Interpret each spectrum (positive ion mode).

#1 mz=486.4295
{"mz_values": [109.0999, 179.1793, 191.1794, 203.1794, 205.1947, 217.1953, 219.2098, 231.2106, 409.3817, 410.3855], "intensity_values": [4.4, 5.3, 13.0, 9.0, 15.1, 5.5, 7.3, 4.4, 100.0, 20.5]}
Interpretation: Ranked ion formulas (unconfirmed): C32H56NO2+, score 0.79. Top candidate: [M+H]+ of C32H55NO2. Under C32H56NO2+: fragment formulas: 409.3817 C30H49+, 219.2098 C16H27+, 109.0999 C8H13+. Retention 19.9 min.

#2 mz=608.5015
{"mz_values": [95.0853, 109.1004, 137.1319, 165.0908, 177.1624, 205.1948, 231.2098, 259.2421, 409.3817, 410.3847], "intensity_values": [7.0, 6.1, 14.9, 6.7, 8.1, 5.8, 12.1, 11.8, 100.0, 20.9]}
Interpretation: Ion C40H66NO3+, likely [M+NH4]+ of C40H62O3; structure open. Likely class: Prenol lipids. Retention 19.9 min.
Assigned peaks: 95.0853 C7H11+ | 109.1004 C8H13+ | 137.1319 C10H17+ | 177.1624 C13H21+ | 231.2098 C17H27+ | 409.3817 C30H49+

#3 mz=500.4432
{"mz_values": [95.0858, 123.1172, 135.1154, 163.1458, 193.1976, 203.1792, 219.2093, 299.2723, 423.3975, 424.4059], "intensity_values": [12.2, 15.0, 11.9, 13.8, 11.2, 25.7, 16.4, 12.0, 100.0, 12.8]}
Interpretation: Ranked ion formulas (unconfirmed): C33H58NO2+, score 0.36. Retention 19.9 min.

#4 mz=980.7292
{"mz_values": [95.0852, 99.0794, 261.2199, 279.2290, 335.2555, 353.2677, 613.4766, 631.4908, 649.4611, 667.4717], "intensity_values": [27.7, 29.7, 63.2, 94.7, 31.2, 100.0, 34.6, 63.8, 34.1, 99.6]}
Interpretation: Fragments with one fitting formula: 95.0852 C7H11+. Retention 19.9 min.

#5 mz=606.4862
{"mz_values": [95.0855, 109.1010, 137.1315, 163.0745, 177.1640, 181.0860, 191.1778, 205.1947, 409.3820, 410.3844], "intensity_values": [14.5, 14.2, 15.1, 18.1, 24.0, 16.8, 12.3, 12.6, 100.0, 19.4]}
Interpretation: Ion C40H64NO3+, likely [M+NH4]+ of C40H60O3; structure open. Likely class: Prenol lipids. Retention 19.9 min.
Assigned peaks: 95.0855 C7H11+ | 109.1010 C8H13+ | 137.1315 C10H17+ | 163.0745 C10H11O2+ | 191.1778 C14H23+ | 205.1947 C15H25+ | 409.3820 C30H49+

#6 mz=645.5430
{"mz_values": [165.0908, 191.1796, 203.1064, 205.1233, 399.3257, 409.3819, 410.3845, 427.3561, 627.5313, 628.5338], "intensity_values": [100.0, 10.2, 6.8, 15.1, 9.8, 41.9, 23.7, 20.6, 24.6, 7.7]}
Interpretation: Composition C41H73O5+; not identified further. This ion alone may not settle the call. Retention 19.9 min.

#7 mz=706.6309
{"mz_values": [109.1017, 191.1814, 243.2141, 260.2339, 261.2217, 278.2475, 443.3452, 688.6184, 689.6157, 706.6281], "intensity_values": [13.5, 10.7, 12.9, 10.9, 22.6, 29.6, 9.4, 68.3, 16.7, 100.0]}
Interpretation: Probably Cer 44:3;O4, C44H83NO5, as [M+H]+. Retention 20.0 min.

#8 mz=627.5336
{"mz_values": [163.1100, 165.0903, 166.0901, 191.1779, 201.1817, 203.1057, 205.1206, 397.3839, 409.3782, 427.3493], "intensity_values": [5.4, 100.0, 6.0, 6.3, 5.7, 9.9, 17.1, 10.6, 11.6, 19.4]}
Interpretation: Tentative composition C41H71O4+. Retention 20.0 min.
Assigned peaks: 163.1100 C11H15O+ | 165.0903 C10H13O2+ | 191.1779 C14H23+ | 203.1057 C13H15O2+ | 205.1206 C13H17O2+ | 409.3782 C30H49+

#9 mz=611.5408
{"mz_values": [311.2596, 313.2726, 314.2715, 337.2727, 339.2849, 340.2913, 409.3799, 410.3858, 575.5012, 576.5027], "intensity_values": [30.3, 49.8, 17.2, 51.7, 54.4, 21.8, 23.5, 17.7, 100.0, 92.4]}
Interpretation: Composition C37H72NO5+; not identified further. Likely class: Glycerolipids. What was isolated is the M+1 isotope of that ion. Retention 20.0 min.

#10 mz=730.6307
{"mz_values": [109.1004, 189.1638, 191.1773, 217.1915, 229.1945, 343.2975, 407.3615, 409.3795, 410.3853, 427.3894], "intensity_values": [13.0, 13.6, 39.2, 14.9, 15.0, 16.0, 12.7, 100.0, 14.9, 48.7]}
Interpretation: Tentative composition C46H84NO5+. Retention 20.0 min.
Assigned peaks: 109.1004 C8H13+ | 191.1773 C14H23+ | 229.1945 C17H25+ | 343.2975 C24H39O+ | 409.3795 C30H49+ | 427.3894 C30H51O+

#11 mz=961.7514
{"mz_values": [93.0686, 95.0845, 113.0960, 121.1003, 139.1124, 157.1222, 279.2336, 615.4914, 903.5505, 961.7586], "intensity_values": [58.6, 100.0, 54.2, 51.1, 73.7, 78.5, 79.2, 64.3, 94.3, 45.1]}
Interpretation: Fragments with one fitting formula: 113.0960 C7H13O+, 95.0845 C7H11+, 93.0686 C7H9+. Retention 20.0 min.

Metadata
Sample origin: Euphorbia lagascae
MS platform: maXis
Preparation in this study: Frozen whole plants ground, extracted with ethyl acetate then acetonitrile under sonication, redissolved at 10 mg/ml in methanol/acetonitrile 3:7 with ammonium formate; qTOF maXis II, ESI positive, reverse phase C18.
Method: LC-MS/MS reverse phase C18, ESI positive, qTOF maXis II
Setting: botanical garden greenhouse
Extract: ethyl acetate then acetonitrile
Material: whole plant, pooled specimens
Study: Metabolomic profiles of 43 Euphorbia species
Tags: Euphorbia, LC-MS
Accession: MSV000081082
